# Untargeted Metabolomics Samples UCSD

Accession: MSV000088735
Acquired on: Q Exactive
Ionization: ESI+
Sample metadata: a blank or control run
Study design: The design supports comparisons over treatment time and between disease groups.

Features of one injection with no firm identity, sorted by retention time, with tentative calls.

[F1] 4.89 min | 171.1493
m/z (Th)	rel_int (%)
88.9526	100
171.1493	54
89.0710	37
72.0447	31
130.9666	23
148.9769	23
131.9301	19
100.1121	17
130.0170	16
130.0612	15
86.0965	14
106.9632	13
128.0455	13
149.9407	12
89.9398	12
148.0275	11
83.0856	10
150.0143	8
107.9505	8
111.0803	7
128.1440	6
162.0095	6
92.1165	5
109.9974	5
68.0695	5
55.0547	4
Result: Best ion formula, uncertain: C9H19N2O+. Some main peaks are unassigned, so the spectrum may be mixed.

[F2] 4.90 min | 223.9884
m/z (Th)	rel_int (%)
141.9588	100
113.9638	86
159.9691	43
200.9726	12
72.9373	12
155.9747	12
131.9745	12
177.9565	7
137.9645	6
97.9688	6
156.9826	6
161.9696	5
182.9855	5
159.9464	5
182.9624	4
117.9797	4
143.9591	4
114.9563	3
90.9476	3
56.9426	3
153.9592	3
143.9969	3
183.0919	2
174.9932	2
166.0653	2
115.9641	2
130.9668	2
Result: Reads as inorganic or metal-containing ion.

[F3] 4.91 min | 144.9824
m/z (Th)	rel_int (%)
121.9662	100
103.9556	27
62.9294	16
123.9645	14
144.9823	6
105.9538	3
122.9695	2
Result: Reads as inorganic or metal-containing ion.

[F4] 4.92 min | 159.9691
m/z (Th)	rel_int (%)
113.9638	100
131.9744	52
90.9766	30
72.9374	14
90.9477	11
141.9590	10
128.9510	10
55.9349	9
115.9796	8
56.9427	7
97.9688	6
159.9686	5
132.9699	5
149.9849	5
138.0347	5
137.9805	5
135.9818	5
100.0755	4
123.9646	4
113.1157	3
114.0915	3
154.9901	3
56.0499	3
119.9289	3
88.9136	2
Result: Reads as inorganic or metal-containing ion.

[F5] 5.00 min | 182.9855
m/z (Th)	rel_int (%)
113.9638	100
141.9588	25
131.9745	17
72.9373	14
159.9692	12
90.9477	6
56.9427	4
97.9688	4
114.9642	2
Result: Reads as inorganic or metal-containing ion.

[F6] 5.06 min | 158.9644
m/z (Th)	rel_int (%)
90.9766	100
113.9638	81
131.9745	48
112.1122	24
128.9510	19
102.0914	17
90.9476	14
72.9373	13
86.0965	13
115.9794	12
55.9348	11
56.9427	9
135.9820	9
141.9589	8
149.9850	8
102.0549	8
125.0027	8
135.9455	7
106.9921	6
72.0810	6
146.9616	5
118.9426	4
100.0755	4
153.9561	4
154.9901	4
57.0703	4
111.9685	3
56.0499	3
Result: Reads as inorganic or metal-containing ion.

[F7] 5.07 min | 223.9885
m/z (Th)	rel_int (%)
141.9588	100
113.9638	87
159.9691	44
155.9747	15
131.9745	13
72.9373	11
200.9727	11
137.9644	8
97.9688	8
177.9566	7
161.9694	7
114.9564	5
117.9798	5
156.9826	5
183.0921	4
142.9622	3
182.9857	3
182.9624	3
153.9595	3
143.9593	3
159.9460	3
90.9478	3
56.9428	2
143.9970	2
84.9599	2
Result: Reads as inorganic or metal-containing ion.

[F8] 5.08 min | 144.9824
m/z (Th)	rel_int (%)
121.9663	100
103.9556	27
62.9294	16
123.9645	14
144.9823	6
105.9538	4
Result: Reads as inorganic or metal-containing ion.

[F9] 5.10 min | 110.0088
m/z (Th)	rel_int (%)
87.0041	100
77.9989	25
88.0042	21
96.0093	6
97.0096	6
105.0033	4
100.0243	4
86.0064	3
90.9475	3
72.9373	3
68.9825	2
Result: Probably not a sample metabolite as such: magnesium adduct ion, MgC3H4NO2+.

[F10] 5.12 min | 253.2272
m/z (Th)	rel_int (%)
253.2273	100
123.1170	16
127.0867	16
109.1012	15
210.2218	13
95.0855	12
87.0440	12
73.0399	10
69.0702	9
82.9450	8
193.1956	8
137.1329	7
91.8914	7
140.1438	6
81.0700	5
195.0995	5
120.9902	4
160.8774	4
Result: Best ion formula, uncertain: C15H29N2O+.
Fragment ions: 253.2273 = C15H29N2O+ (precursor) | 210.2218 = C14H28N+ loss of HNCO | 193.1956 = C14H25+ loss of CH4N2O | 140.1438 = C9H18N+ | 137.1329 = C10H17+ | 127.0867 = C6H11N2O+ | 123.1170 = C9H15+ | 109.1012 = C8H13+ | 95.0855 = C7H11+ | 81.0700 = C6H9+ | 73.0399 = C2H5N2O+ | 69.0702 = C5H9+

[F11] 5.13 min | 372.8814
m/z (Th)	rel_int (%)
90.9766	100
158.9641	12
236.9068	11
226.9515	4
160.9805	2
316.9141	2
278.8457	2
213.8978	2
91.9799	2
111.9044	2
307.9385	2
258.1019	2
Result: Reads as inorganic or metal-containing ion.

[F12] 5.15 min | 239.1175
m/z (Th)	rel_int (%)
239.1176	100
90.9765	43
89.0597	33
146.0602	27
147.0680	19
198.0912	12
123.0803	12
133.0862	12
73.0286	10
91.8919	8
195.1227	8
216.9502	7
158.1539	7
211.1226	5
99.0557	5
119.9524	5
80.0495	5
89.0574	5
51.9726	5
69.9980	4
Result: Best ion formula, uncertain: C15H15N2O+. Possibly formed in the source.

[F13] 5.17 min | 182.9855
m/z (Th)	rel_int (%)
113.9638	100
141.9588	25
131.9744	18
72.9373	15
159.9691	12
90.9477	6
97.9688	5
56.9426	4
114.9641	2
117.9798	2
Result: Reads as inorganic or metal-containing ion.

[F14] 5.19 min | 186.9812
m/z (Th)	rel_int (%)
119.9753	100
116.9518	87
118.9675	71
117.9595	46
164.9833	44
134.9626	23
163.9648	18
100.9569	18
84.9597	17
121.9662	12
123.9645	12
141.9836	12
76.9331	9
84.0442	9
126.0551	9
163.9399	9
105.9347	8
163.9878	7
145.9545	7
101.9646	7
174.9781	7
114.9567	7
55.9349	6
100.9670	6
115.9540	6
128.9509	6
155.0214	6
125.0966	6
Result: Reads as inorganic or metal-containing ion.

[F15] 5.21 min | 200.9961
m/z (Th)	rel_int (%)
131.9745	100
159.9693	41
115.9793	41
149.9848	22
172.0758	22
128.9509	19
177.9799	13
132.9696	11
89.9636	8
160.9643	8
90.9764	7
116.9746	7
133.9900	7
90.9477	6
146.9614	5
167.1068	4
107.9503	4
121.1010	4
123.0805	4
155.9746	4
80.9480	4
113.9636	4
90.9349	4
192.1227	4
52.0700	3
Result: Reads as inorganic or metal-containing ion.

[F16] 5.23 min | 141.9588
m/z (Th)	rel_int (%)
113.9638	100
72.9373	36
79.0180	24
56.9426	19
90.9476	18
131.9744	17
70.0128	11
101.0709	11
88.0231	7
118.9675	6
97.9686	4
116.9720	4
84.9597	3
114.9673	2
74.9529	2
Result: Reads as inorganic or metal-containing ion.

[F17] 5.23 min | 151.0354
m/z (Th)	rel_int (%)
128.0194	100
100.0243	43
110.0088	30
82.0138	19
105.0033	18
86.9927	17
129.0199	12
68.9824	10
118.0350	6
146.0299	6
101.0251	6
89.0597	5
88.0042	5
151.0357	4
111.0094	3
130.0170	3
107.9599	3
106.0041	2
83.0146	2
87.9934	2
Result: Probably not a sample metabolite as such: magnesium adduct ion, MgC5H7N2O2+.

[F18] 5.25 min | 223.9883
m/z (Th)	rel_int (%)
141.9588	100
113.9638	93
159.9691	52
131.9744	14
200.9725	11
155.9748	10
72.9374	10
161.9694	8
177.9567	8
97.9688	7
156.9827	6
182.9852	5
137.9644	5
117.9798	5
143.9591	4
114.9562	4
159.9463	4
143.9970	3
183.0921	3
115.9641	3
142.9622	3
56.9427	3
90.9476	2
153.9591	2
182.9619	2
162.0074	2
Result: Reads as inorganic or metal-containing ion.

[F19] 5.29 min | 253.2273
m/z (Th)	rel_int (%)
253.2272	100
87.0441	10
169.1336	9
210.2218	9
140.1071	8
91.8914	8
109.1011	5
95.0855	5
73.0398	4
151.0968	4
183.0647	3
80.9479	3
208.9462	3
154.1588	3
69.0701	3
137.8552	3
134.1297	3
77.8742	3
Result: The ion is C15H29N2O+. This scan alone may not settle the call.
Fragment ions: 253.2272 = C15H29N2O+ (precursor) | 210.2218 = C14H28N+ loss of HNCO | 169.1336 = C9H17N2O+ loss of C6H12 | 154.1588 = C10H20N+ loss of C5H9NO | 140.1071 = C8H14NO+ | 109.1011 = C8H13+ | 95.0855 = C7H11+ | 73.0398 = C2H5N2O+ | 69.0701 = C5H9+
